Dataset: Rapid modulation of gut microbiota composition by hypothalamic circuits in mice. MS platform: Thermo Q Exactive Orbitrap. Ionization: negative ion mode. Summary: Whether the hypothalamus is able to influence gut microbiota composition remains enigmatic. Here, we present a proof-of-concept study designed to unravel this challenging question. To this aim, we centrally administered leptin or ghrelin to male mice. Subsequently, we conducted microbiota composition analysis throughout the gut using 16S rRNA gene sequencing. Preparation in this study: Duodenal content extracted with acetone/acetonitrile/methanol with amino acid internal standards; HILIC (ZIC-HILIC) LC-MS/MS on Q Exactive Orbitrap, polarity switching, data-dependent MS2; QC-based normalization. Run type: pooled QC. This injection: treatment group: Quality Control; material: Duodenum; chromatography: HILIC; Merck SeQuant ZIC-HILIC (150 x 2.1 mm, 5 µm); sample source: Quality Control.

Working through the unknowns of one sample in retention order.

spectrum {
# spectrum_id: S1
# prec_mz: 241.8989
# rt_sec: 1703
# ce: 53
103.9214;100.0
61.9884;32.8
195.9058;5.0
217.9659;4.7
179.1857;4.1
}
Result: Reads as inorganic or metal-containing ion. Estimated probability 0.80.

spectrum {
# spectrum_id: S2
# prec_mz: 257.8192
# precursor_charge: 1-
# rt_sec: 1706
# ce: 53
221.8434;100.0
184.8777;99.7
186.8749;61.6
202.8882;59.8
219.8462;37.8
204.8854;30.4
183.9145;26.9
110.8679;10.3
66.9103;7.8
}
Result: Reads as inorganic or metal-containing ion. Estimated probability 0.80.

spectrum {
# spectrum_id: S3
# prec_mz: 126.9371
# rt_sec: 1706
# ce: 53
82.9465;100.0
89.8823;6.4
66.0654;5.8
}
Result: Reads as inorganic or metal-containing ion. A better scan would help confirm this. Estimated probability 0.78.

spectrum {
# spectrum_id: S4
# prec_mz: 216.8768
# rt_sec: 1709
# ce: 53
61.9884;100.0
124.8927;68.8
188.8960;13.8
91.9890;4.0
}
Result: Reads as inorganic or metal-containing ion. Estimated probability 0.80.

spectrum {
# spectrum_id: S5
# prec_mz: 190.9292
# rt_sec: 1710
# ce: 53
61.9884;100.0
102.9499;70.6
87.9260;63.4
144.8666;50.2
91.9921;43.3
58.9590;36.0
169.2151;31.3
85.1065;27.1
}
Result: Reads as inorganic or metal-containing ion. Estimated probability 0.80.

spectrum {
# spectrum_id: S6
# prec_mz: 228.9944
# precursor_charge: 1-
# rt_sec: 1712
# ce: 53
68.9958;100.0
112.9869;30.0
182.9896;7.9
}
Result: Ion formula probably C4H3F6O4-. Estimated probability 0.84.
Fragment ions: m/z 68.9958 CF3-; m/z 182.9896 C3HF6O2- (loss of CH2O2)

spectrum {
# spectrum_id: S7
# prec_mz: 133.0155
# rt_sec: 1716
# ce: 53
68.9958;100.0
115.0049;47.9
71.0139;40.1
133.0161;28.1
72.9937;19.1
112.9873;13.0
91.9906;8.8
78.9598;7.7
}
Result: Ion formula probably C5HN4O-. A better scan would help confirm this.

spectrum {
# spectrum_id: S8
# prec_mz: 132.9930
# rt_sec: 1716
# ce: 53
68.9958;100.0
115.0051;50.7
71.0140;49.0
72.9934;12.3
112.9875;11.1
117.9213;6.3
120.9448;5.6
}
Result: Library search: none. Formula: undetermined. Fragments with one fitting formula: 71.0140 C3H3O2-. The spectrum may be mixed.

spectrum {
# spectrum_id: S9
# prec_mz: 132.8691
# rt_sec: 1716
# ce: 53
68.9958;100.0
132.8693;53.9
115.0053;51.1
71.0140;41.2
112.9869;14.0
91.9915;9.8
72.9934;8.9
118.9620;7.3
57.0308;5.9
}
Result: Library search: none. Formula: undetermined. The spectrum may be mixed.

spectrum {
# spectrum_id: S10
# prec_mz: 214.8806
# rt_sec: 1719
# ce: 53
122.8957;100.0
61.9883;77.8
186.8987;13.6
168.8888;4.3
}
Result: Reads as inorganic or metal-containing ion. Estimated probability 0.80.

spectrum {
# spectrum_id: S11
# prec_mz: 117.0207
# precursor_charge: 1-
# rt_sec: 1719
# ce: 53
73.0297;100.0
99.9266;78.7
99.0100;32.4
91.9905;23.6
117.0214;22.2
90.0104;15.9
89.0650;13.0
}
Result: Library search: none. Formula: undetermined. Losses from the precursor: H2O to 99.0100, HCN to 90.0104. Fragments with one fitting formula: 73.0297 C3H5O2-.

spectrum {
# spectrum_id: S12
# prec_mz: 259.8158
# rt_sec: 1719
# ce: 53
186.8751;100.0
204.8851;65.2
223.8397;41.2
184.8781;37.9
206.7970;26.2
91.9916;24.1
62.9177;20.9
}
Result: Reads as inorganic or metal-containing ion. Estimated probability 0.80.

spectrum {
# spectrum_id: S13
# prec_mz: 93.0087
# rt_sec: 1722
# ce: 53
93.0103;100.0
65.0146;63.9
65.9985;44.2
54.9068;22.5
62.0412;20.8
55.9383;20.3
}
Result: C4HN2O-; most likely C4H2N2O as [M-H]-. No structure assigned. Estimated probability 0.71.
Fragment ions: m/z 65.0146 C3HN2- (loss of CO); m/z 65.9985 C3NO- (loss of HCN); m/z 93.0103 C4HN2O- precursor

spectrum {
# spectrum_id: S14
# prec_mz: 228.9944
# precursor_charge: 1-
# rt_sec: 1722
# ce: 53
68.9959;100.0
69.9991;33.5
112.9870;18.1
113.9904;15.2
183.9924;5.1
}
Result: Composition C4H3F6O4-; not identified further. Class: Organooxygen compounds. A better scan would help confirm this. Estimated probability 0.97.
Fragment ions: m/z 68.9959 CF3-

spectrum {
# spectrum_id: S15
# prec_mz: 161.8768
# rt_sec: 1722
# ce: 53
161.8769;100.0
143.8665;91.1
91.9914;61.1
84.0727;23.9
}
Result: Reads as inorganic or metal-containing ion. A better scan would help confirm this. Estimated probability 0.78.

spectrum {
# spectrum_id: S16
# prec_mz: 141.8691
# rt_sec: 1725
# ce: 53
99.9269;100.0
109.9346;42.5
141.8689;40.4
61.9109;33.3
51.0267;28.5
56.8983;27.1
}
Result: Reads as inorganic or metal-containing ion. Estimated probability 0.65.
